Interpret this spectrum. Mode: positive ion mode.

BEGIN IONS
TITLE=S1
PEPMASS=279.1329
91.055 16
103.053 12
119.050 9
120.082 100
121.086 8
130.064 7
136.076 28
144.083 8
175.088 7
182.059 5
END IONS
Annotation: Tentative formulas, best first: C14H19N2O4+, score 0.10. Eluted at 136 s.

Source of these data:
Species: Mus musculus
Acquired on: maXis
Preparation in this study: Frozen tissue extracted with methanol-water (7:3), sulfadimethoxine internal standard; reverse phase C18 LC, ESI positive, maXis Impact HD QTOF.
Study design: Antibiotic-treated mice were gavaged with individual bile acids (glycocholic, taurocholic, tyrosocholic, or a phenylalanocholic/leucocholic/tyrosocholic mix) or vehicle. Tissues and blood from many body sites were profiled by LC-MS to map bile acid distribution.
This injection: method: C18 reverse phase, ESI positive, maXis Impact HD; material: jejunum; background: antibiotic treated (ampicillin, vancomycin, neomycin, metronidazole); extract: methanol-water (7:3); treatment: vehicle gavage; health: healthy
Data set: Antibiotic Mice All Tissue
